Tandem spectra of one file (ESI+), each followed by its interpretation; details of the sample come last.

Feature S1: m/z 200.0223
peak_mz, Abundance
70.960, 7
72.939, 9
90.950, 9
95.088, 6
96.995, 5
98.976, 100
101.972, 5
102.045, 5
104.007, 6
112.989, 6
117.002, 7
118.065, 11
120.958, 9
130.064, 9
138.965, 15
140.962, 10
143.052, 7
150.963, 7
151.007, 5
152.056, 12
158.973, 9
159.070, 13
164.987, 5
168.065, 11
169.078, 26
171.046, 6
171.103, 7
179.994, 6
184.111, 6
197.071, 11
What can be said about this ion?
Formula: undetermined. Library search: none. Retention 3.4 min.

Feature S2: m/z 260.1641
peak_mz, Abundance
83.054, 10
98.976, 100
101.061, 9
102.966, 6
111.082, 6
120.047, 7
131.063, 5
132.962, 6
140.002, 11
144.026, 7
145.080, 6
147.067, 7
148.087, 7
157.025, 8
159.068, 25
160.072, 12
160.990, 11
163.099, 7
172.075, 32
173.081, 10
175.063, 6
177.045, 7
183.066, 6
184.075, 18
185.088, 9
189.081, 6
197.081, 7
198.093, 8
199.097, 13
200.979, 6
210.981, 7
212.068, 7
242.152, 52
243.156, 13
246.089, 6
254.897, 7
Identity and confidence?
Ion formula probably C16H22NO2+. Much of the strong signal is not assigned to this ion. Retention 3.6 min.

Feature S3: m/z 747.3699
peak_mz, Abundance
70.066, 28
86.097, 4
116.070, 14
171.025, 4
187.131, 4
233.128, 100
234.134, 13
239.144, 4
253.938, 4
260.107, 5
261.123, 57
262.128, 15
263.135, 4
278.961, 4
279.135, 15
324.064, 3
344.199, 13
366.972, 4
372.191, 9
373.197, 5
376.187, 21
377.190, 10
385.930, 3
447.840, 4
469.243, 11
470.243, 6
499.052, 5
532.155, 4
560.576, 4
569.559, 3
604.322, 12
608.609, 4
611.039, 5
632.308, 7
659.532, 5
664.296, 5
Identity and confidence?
Ion formula probably C39H51N6O9+. Retention 3.6 min.

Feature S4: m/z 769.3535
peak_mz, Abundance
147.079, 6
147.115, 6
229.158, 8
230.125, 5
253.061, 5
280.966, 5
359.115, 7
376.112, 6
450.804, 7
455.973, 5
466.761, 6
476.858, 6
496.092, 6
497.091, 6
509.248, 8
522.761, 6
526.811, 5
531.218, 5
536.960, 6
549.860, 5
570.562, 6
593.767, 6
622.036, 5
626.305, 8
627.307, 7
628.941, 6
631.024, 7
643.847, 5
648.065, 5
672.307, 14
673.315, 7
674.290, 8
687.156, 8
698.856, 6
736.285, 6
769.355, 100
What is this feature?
The ion is C39H50N6NaO9+. This ion alone may not settle the call. Retention 3.7 min.

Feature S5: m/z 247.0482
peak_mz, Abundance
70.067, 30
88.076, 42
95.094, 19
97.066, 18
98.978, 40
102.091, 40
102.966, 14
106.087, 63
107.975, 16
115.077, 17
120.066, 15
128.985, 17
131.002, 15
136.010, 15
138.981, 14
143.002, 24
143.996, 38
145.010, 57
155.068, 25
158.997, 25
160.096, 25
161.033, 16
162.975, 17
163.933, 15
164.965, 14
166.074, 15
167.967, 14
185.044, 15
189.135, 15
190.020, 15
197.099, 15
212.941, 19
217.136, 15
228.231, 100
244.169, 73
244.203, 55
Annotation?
The ion is C13H8N2NaO2+. This ion alone may not settle the call. Retention 3.8 min.

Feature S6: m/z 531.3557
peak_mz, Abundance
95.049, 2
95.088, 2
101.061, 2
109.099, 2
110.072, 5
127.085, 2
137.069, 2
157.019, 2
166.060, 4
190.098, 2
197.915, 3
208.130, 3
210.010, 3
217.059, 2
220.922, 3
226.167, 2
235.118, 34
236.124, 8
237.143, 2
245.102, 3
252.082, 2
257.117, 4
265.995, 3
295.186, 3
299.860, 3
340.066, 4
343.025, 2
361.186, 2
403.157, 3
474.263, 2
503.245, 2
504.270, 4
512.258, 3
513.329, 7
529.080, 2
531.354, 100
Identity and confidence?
Small ions: 95.049 C6H7O+. Formula: undetermined. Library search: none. Retention 4.2 min.

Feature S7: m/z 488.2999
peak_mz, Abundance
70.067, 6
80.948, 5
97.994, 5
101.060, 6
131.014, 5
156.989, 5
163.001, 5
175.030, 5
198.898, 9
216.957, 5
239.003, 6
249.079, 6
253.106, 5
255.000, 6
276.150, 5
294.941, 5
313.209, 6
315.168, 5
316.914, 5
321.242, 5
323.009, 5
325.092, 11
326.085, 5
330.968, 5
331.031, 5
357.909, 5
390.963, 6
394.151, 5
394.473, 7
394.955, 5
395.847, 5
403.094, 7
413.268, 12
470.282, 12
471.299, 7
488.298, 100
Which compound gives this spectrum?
Precursor loses C2H5NO2 to 413.268. Ion formula probably C26H43NNaO6+. A better scan would help confirm this. Retention 4.2 min.

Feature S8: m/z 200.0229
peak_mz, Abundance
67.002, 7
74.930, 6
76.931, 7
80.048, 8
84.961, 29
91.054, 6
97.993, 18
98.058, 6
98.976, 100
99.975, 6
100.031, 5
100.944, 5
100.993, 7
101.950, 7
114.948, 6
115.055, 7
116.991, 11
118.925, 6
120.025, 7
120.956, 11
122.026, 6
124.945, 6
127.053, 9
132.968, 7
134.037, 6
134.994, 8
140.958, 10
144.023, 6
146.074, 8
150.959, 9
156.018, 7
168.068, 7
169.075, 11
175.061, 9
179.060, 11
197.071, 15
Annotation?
Small ions: 80.048 C5H6N+. Formula: undetermined. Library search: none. Retention 4.3 min.

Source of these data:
Species: Pseudomonas aeruginosa
MS platform: maXis
Run details: method: Bruker maXis LC-MS/MS; strain: PA14
Title: MIMB Feature Based Molecular Networking for Metabolite Annotation Sample Data
